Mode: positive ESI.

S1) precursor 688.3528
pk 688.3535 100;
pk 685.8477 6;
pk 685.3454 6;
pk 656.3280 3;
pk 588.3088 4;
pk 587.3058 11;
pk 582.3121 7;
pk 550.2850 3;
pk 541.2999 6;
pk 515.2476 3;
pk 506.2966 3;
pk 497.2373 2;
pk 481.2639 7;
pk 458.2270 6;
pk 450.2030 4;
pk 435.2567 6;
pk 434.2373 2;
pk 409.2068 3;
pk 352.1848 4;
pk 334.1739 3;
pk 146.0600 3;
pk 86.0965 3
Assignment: Losses from the precursor: CH4O to 656.3280. Fragments with one fitting formula: 86.0965 C5H12N+. Commonly read as 86.0965 (leucine or isoleucine immonium), though other structures fit. Formula: undetermined. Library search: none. RT 6.9 min.

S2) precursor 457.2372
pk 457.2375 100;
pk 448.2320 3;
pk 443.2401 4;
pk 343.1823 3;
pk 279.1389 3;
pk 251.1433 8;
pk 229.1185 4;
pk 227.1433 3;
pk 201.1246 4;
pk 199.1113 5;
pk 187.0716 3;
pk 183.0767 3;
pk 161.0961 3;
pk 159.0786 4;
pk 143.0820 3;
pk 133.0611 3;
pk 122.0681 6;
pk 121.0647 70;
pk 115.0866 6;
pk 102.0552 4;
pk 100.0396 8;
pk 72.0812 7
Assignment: Fragments with one fitting formula: 115.0866 C5H11N2O+, 102.0552 C4H8NO2+, 100.0396 C4H6NO2+, 72.0812 C4H10N+. Candidate ion formulas, none certain: C22H37N2O6S+ (88% of fragment height). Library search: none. RT 7.2 min.

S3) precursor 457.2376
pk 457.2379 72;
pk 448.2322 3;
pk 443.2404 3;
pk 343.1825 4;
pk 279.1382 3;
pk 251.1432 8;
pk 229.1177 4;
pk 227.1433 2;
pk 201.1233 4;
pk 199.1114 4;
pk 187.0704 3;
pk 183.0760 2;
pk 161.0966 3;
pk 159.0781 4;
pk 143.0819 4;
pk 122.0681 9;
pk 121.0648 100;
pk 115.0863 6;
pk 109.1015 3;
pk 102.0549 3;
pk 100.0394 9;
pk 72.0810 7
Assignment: Fragments with one fitting formula: 115.0863 C5H11N2O+, 100.0394 C4H6NO2+, 72.0810 C4H10N+. Candidate ion formulas, none certain: C22H37N2O6S+ (89% of fragment height). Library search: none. RT 7.1 min.

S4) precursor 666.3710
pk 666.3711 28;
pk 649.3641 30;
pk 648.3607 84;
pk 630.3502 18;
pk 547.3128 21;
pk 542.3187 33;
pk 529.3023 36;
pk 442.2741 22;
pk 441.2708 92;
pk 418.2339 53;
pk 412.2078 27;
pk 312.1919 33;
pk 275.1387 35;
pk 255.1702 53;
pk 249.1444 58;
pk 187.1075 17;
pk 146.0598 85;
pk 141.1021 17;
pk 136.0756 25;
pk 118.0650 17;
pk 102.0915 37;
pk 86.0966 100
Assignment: Losses from the precursor: H2O to 648.3607, 2 H2O to 630.3502. Fragments with one fitting formula: 118.0650 C8H8N+, 86.0966 C5H12N+. Commonly read as 86.0966 (leucine or isoleucine immonium), though other structures fit. Formula: undetermined. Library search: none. RT 6.9 min.

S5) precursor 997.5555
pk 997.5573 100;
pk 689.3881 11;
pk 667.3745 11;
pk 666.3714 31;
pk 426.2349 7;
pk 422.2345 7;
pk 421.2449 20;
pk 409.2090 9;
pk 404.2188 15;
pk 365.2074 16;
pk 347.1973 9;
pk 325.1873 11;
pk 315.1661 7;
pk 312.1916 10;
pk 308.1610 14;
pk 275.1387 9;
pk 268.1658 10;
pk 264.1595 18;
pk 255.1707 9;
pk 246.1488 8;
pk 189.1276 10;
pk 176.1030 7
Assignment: Formula: undetermined. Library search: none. RT 6.9 min.

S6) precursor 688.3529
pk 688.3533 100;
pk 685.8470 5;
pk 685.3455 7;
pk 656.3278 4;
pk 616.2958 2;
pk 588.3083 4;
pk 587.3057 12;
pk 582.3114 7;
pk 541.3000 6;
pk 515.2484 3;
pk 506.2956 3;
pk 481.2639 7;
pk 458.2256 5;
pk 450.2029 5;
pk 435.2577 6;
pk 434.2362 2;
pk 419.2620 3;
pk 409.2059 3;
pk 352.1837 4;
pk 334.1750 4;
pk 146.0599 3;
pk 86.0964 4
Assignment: Losses from the precursor: CH4O to 656.3278. Fragments with one fitting formula: 86.0964 C5H12N+. Commonly read as 86.0964 (leucine or isoleucine immonium), though other structures fit. Formula: undetermined. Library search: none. RT 7.0 min.

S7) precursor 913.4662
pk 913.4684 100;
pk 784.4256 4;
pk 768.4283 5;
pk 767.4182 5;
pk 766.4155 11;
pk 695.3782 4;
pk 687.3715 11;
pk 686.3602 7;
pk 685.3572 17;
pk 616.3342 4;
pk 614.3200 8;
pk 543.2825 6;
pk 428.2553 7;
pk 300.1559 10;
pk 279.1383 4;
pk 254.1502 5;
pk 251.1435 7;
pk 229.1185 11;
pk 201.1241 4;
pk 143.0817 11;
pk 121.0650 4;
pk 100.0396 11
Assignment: Losses from the precursor: C5H7NO3 to 784.4256. Fragments with one fitting formula: 100.0396 C4H6NO2+. Formula: undetermined. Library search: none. RT 7.2 min.

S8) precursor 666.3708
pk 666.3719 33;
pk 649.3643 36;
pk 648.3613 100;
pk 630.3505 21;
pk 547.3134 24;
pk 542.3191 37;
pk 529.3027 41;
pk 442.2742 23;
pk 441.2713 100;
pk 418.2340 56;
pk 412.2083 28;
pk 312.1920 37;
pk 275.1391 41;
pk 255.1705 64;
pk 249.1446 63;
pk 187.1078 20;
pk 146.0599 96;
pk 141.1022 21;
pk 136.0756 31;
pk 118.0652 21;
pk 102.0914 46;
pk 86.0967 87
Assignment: Losses from the precursor: H2O to 648.3613, 2 H2O to 630.3505. Fragments with one fitting formula: 118.0652 C8H8N+, 86.0967 C5H12N+. Commonly read as 86.0967 (leucine or isoleucine immonium), though other structures fit. Formula: undetermined. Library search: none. RT 7.0 min.

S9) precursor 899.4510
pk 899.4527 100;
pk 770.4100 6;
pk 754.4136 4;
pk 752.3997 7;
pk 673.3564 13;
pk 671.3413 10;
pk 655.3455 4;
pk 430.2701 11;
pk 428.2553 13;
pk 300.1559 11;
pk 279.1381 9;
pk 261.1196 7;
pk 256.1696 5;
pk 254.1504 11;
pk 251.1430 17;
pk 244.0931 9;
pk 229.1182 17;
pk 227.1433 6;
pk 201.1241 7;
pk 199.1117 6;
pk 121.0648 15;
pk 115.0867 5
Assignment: Losses from the precursor: C5H7NO3 to 770.4100. Fragments with one fitting formula: 115.0867 C5H11N2O+. Formula: undetermined. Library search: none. RT 7.0 min.

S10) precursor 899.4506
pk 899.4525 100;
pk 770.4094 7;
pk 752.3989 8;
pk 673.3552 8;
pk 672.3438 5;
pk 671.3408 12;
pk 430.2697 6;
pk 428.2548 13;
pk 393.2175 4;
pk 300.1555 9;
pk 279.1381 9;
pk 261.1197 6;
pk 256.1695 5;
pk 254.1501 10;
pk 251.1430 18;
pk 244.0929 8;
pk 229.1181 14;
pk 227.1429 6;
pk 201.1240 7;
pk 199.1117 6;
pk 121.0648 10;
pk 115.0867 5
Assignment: Losses from the precursor: C5H7NO3 to 770.4094. Fragments with one fitting formula: 115.0867 C5H11N2O+. Formula: undetermined. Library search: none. RT 7.0 min.

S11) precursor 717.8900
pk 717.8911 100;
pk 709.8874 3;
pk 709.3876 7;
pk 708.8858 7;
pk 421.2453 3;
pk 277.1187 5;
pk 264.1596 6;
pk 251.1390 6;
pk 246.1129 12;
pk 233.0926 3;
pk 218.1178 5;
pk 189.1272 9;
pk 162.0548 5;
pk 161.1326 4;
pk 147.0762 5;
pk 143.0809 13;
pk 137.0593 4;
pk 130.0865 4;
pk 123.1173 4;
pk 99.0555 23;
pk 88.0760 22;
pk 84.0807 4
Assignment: Fragments with one fitting formula: 161.1326 C12H17+, 147.0762 C5H11N2O3+, 123.1173 C9H15+, 99.0555 C4H7N2O+, 88.0760 C4H10NO+, 84.0807 C5H10N+. Commonly read as 84.0807 (lysine or pipecolate immonium), though other structures fit. Formula: undetermined. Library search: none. RT 7.1 min.

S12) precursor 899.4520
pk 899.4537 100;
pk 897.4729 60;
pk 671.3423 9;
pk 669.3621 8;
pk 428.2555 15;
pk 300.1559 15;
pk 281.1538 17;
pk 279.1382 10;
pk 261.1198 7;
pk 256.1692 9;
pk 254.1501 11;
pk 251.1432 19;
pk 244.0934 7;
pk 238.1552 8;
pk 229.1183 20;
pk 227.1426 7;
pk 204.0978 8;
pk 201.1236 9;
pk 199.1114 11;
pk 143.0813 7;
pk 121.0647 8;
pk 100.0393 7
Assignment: Fragments with one fitting formula: 143.0813 C6H11N2O2+, 100.0393 C4H6NO2+. Formula: undetermined. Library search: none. RT 7.2 min.

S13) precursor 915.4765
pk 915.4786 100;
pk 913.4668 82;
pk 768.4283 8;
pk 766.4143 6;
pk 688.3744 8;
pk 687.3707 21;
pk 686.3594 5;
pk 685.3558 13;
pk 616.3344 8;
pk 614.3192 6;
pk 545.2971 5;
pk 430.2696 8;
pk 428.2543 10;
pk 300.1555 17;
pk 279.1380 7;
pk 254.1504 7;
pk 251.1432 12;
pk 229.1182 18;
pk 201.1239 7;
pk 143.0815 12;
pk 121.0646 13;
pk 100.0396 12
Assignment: Fragments with one fitting formula: 143.0815 C6H11N2O2+, 100.0396 C4H6NO2+. Formula: undetermined. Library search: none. RT 7.1 min.

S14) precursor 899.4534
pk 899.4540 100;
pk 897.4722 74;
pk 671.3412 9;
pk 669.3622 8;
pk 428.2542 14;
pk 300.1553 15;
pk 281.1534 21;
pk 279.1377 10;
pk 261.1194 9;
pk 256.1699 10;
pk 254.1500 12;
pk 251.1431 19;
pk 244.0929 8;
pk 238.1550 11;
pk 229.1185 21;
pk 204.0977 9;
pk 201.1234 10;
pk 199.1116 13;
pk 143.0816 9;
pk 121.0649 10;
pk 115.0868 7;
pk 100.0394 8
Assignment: Fragments with one fitting formula: 143.0816 C6H11N2O2+, 115.0868 C5H11N2O+, 100.0394 C4H6NO2+. Formula: undetermined. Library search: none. RT 7.2 min.

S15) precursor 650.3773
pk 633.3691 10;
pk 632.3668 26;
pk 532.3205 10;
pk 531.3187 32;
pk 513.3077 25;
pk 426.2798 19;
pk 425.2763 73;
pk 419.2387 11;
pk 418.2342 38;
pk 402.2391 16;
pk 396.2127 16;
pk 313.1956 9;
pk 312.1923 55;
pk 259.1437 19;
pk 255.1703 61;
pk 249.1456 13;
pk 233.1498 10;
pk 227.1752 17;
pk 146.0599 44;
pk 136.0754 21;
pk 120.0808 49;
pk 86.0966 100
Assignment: Losses from the precursor: H2O to 632.3668. Fragments with one fitting formula: 120.0808 C8H10N+, 86.0966 C5H12N+. Commonly read as 120.0808 (phenylalanine immonium), 86.0966 (leucine or isoleucine immonium), though other structures fit. Formula: undetermined. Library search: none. RT 7.3 min.

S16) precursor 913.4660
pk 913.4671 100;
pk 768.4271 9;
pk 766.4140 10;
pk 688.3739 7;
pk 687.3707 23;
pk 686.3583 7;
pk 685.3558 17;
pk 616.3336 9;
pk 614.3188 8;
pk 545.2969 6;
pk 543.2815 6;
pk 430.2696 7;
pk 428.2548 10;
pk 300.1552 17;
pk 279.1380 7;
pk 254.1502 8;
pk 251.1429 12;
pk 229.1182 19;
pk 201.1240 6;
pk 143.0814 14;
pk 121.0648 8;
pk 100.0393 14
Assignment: Fragments with one fitting formula: 143.0814 C6H11N2O2+, 100.0393 C4H6NO2+. Formula: undetermined. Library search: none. RT 7.1 min.

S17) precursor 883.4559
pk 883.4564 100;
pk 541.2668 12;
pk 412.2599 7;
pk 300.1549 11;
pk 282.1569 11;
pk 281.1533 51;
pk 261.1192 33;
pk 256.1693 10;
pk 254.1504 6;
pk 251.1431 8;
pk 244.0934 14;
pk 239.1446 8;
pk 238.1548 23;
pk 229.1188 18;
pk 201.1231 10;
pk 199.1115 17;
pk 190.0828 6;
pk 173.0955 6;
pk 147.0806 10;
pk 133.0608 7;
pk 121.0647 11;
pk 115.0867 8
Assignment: Fragments with one fitting formula: 115.0867 C5H11N2O+. Formula: undetermined. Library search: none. RT 7.0 min.

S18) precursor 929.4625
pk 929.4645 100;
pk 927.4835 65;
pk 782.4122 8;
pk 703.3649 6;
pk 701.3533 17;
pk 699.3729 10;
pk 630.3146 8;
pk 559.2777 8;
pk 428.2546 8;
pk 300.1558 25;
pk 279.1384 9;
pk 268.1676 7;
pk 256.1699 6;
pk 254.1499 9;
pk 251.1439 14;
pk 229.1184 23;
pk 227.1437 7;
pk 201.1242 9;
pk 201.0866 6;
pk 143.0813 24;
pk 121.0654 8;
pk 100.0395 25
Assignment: Fragments with one fitting formula: 143.0813 C6H11N2O2+, 121.0654 C8H9O+, 100.0395 C4H6NO2+. Formula: undetermined. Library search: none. RT 7.2 min.

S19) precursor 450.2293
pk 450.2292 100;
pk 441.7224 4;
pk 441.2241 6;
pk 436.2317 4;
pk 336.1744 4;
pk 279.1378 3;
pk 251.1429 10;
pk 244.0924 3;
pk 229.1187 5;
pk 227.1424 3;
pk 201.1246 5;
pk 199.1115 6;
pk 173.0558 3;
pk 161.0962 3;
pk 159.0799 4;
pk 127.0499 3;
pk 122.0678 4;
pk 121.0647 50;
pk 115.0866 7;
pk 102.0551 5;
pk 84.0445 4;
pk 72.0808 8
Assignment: Fragments with one fitting formula: 127.0499 C5H7N2O2+, 115.0866 C5H11N2O+, 102.0551 C4H8NO2+, 84.0445 C4H6NO+, 72.0808 C4H10N+. Formula: undetermined. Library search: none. RT 7.0 min.

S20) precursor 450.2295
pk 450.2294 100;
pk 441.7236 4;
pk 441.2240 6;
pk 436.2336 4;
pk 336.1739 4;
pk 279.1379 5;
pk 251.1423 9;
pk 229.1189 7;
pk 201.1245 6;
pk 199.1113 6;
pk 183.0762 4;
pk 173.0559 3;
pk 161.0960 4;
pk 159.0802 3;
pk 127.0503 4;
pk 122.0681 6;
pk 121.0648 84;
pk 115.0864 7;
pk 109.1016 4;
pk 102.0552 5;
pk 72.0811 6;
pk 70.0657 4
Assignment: Fragments with one fitting formula: 115.0864 C5H11N2O+, 102.0552 C4H8NO2+, 72.0811 C4H10N+. Formula: undetermined. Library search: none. RT 7.0 min.

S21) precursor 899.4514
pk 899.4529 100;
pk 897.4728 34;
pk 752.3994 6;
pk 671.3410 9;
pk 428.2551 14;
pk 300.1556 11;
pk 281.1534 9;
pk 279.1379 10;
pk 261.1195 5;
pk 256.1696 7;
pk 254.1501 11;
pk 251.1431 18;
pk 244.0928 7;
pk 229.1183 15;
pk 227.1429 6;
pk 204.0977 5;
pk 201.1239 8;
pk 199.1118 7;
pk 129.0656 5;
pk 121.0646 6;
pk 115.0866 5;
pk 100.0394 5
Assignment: Fragments with one fitting formula: 129.0656 C5H9N2O2+, 115.0866 C5H11N2O+, 100.0394 C4H6NO2+. Formula: undetermined. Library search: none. RT 7.2 min.

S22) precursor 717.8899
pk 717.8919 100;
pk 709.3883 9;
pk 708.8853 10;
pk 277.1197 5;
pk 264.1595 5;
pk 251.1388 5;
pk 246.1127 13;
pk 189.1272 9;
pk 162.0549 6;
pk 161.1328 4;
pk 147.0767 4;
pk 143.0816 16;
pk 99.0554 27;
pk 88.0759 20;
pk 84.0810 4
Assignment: Fragments with one fitting formula: 161.1328 C12H17+, 99.0554 C4H7N2O+, 88.0759 C4H10NO+, 84.0810 C5H10N+. Commonly read as 84.0810 (lysine or pipecolate immonium), though other structures fit. Formula: undetermined. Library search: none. RT 7.1 min.

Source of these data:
Sample origin: Corallistidae (sponge)
Preparation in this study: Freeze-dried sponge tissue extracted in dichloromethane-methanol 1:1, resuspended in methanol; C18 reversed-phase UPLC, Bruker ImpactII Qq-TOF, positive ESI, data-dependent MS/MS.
Extract: dichloromethane-methanol (1:1)
Material: frozen sponge tissue
Method: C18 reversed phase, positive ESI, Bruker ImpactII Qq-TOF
Setting: Solomon Islands
Dataset: Mass spec data for marine sponges of disparate phylogeny
Tags: Marine sponge, Natural products
Accession: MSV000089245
